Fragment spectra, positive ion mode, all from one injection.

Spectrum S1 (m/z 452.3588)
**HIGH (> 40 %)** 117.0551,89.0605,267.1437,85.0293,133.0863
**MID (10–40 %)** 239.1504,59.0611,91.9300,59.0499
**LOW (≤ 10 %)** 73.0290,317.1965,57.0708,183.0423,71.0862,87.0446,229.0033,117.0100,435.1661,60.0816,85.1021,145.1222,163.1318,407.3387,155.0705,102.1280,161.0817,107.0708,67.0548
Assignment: Small ions: 117.0551 C5H9O3+, 89.0605 C4H9O2+, 87.0446 C4H7O2+, 85.1021 C6H13+, 85.0293 C4H5O2+, 73.0290 C3H5O2+, 71.0862 C5H11+, 60.0816 C3H10N+, 59.0611 C2H7N2+, 59.0499 C3H7O+, 57.0708 C4H9+. Formula candidates: C23H50NO7+, score 0.34. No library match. Retention time: 4.2 min.

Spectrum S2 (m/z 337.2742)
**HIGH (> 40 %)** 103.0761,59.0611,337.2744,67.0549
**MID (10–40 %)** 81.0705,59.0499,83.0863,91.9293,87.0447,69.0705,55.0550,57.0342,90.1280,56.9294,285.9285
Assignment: Ion formula probably C21H37O3+. Confidence 0.77. Retention time: 4.4 min.
Annotated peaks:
- m/z 337.2744 C21H37O3+ (precursor)
- m/z 103.0761 C5H11O2+
- m/z 87.0447 C4H7O2+
- m/z 83.0863 C6H11+
- m/z 81.0705 C6H9+
- m/z 69.0705 C5H9+
- m/z 67.0549 C5H7+
- m/z 59.0499 C3H7O+
- m/z 57.0342 C3H5O+
- m/z 55.0550 C4H7+

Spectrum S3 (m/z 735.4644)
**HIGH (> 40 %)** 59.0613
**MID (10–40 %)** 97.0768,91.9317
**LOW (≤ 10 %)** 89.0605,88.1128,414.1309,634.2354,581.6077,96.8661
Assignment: Small ions: 97.0768 C5H9N2+, 89.0605 C4H9O2+, 59.0613 C2H7N2+. No confident formula. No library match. Retention time: 4.8 min.

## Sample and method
Organism or sample type: Homo sapiens
Acquired on: Q-Exactive
Preparation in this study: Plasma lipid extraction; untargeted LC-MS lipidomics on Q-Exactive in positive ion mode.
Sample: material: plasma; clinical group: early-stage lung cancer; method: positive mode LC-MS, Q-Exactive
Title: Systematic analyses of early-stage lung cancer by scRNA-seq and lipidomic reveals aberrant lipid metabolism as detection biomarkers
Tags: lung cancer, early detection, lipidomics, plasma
